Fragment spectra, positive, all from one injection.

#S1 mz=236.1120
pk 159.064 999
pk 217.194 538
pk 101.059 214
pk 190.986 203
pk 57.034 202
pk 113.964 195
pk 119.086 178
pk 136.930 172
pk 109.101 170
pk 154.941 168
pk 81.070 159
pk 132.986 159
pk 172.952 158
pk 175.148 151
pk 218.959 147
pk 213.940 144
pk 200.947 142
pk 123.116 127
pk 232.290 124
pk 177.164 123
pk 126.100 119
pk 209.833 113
[M+NH4]+ of C9H14O6; a weak lead is triacetin, CC(=O)OCC(COC(C)=O)OC(C)=O or something close to it. RT 134 s.

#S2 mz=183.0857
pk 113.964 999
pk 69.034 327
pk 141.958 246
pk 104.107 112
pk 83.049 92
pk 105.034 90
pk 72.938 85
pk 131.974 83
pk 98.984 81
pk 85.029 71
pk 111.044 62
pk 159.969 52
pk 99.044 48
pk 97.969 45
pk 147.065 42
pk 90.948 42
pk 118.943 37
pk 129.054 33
Composition C6H15O6+; not identified further. Much of the strong signal is not assigned to this ion. RT 139 s.

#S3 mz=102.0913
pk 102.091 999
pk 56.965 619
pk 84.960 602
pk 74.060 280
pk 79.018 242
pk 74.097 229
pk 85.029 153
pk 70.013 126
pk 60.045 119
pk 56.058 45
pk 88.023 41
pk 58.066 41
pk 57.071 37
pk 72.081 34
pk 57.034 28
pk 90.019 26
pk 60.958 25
Composition C5H12NO+; not identified further. RT 139 s.

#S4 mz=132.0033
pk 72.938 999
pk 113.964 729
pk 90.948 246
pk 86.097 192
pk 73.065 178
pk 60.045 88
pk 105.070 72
Formula: undetermined. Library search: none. RT 137 s.

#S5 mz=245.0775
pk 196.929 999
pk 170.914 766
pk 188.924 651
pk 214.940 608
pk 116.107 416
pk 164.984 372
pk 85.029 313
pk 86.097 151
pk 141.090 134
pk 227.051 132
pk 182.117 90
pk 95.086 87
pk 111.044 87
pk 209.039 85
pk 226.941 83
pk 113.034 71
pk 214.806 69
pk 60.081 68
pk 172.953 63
By mass alone: 113.034 C4H5N2O2+, 111.044 C6H7O2+, 95.086 C7H11+, 86.097 C5H12N+, 85.029 C4H5O2+, 60.081 C3H10N+. Formula: undetermined. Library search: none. RT 132 s.

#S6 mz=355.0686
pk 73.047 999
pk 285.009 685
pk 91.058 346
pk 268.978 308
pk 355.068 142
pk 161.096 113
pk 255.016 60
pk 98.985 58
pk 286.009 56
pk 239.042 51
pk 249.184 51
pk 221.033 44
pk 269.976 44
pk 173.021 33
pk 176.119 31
Reads as siloxane background ion. RT 134 s.

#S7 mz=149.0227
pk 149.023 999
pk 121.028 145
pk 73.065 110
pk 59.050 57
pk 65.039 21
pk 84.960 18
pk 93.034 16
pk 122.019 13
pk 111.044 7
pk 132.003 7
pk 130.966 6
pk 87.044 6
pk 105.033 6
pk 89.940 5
Composition C8H5O3+; not identified further. A better scan would help confirm this. RT 135 s.

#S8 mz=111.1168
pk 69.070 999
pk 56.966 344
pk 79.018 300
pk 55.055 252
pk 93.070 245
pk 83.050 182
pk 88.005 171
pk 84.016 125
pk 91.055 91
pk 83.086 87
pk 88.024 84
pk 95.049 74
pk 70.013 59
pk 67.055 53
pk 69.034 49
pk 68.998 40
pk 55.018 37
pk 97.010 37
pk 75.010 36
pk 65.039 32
Composition C8H15+; not identified further. A better scan would help confirm this. RT 133 s.

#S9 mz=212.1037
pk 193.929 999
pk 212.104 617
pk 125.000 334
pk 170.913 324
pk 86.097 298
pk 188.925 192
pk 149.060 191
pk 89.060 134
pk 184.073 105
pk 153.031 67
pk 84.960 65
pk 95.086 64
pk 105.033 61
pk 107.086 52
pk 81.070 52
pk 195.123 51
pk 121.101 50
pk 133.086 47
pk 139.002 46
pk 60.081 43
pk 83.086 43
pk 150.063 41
Tentative composition C7H19NO4P+. RT 139 s.

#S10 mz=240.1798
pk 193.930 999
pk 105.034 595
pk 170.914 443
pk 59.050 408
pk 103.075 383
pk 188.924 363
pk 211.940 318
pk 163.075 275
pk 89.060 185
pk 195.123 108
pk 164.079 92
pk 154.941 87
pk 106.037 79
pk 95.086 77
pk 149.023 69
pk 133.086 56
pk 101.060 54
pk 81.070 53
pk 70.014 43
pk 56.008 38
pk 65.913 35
Composition C10H26NO5+; not identified further. Much of the strong signal is not assigned to this ion. RT 137 s.

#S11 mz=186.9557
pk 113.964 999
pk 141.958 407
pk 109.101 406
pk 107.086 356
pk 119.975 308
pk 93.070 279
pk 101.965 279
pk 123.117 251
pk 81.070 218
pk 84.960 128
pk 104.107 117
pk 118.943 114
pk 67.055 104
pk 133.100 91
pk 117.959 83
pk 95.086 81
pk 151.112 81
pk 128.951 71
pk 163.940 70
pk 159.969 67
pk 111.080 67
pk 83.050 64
Reads as inorganic or metal-containing ion. RT 136 s.

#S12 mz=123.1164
pk 81.070 999 (C6H9+ (loss of C3H6))
pk 79.055 873 (C6H7+ (loss of C3H8))
pk 123.116 545 (C9H15+ precursor)
pk 69.034 497
pk 87.044 339
pk 95.049 321
pk 79.018 274
pk 95.086 203 (C7H11+ (loss of C2H4))
pk 88.024 192
pk 70.013 178
pk 86.993 118
pk 56.965 116
pk 67.055 116 (C5H7+ (loss of C4H8))
pk 105.003 75
pk 96.044 69
pk 55.935 68
pk 59.050 62
pk 105.034 57
pk 61.029 47
Composition C9H15+; not identified further. A better scan would help confirm this. RT 139 s.

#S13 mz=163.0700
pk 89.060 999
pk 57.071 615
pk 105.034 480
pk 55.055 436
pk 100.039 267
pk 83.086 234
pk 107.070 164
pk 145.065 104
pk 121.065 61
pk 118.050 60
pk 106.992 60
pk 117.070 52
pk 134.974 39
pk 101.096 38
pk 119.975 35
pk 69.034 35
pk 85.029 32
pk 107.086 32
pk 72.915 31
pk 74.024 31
By mass alone: 118.050 C4H8NO3+, 107.070 C4H11O3+, 100.039 C4H6NO2+, 89.060 C4H9O2+. Formula: undetermined. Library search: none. RT 134 s.

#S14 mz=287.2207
pk 119.085 999 (C9H11+)
pk 69.070 670 (C5H9+)
pk 111.117 491 (C8H15+)
pk 135.080 248 (C9H11O+)
pk 98.984 205
pk 107.049 124 (C7H7O+)
pk 113.964 121
pk 125.000 106
pk 95.049 104 (C6H7O+)
pk 125.060 98 (C7H9O2+)
pk 160.976 89
pk 63.000 89
pk 196.931 65
pk 162.973 61
pk 86.097 54
pk 87.008 49 (C3H3O3+)
pk 78.908 44
pk 56.991 40
[M+H]+ of C16H30O4, probably 2,2,4-Trimethyl-1,3-pentadienol diisobutyrate, CC(C)C(=O)OCC(C)(C)C(OC(=O)C(C)C)C(C)C. RT 129 s.
Possible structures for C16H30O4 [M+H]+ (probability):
- 2,2,4-Trimethyl-1,3-pentadienol diisobutyrate, CC(C)C(=O)OCC(C)(C)C(OC(=O)C(C)C)C(C)C: 0.79
- none of these: 0.21

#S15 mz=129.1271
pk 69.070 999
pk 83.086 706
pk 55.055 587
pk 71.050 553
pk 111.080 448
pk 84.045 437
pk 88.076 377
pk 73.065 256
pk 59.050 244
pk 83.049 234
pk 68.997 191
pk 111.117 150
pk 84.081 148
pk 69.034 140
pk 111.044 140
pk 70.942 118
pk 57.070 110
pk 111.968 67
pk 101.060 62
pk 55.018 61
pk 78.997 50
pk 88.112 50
Losses from the precursor: H2O to 111.117, C2H6O to 83.086, C4H8 to 73.065. By mass alone: 111.117 C8H15+, 84.081 C5H10N+, 83.086 C6H11+, 73.065 C4H9O+, 71.050 C4H7O+, 69.070 C5H9+, 57.070 C4H9+. Formula: undetermined. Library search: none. RT 137 s.

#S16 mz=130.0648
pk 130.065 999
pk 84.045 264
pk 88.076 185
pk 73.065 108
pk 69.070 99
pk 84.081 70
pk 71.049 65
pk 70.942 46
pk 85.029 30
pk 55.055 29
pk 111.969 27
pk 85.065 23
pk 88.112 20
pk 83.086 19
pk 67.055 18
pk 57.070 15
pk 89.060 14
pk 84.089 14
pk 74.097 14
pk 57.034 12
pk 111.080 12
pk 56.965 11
By mass alone: 85.065 C5H9O+, 85.029 C4H5O2+, 73.065 C4H9O+, 69.070 C5H9+, 67.055 C5H7+, 57.070 C4H9+, 55.055 C4H7+. Formula: undetermined. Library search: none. RT 133 s.

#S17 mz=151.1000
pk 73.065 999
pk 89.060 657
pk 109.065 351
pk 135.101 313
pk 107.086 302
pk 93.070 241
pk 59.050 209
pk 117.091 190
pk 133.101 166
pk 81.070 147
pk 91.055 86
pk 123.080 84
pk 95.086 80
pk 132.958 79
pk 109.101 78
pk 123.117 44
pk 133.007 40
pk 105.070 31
By mass alone: 123.080 C8H11O+, 109.101 C8H13+, 109.065 C7H9O+, 107.086 C8H11+, 95.086 C7H11+, 93.070 C7H9+, 91.055 C7H7+, 81.070 C6H9+. Formula: undetermined. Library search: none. RT 136 s.

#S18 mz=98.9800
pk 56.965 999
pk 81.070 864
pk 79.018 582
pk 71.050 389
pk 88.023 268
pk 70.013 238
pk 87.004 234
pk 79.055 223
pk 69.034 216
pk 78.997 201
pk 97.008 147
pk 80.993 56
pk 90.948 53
Formula: undetermined. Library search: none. RT 133 s.

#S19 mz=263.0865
pk 182.044 999 (C8H8NO4+ (loss of CH7NO3))
pk 200.055 338 (C8H10NO5+ (loss of CH5NO2))
pk 130.050 296 (C5H8NO3+ from *C(CCC(N)=O)C(=O)O)
pk 218.065 177 (C8H12NO6+ (loss of CH3NO))
pk 84.045 151 (C4H6NO+)
pk 228.049 104 (C9H10NO6+ (loss of H2O + NH3))
pk 164.984 48
pk 69.034 46 (C4H5O+)
pk 235.061 42
pk 156.065 39
pk 134.045 35
pk 85.029 33
pk 191.037 31
pk 198.982 30
[M+H]+ of C9H14N2O7, probably NC(=O)CCC(NC(CC(=O)O)C(=O)O)C(=O)O. RT 128 s.
Possible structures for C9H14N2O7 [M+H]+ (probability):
- NC(=O)CCC(NC(CC(=O)O)C(=O)O)C(=O)O: 0.80
- none of these: 0.20

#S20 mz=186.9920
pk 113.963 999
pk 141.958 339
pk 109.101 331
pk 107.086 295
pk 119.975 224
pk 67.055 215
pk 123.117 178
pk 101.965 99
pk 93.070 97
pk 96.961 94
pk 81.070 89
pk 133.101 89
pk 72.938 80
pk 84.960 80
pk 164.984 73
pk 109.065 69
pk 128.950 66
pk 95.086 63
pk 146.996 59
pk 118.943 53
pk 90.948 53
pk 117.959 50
Reads as inorganic or metal-containing ion. RT 131 s.

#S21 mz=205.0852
pk 149.023 999 (C8H5O3+ from *C(=O)c1ccccc1C(=O)O)
pk 87.044 203 (C4H7O2+)
pk 186.957 186
pk 141.958 171
pk 163.940 135
pk 113.964 91
pk 160.060 86
pk 57.070 83 (C4H9+ from *CCCC)
pk 128.951 67
pk 142.050 34
pk 96.961 33
pk 150.026 32
pk 114.972 31
pk 85.029 30
[M+H-H2O]+ of C12H14O4, probably Monobutyl phthalate, CCCCOC(=O)c1ccccc1C(=O)O. RT 138 s.
Possible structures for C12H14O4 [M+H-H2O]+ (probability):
- Monobutyl phthalate, CCCCOC(=O)c1ccccc1C(=O)O: 0.74
- none of these: 0.26

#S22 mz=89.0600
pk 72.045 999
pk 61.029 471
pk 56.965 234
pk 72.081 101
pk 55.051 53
Losses from the precursor: C2H4 to 61.029. Formula: undetermined. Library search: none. RT 137 s.

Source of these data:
Organisms in the study include: Bacteria, Fungi
Acquired on: Q Exactive Plus
Setting: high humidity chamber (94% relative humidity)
Material: building material coupon swab
Title: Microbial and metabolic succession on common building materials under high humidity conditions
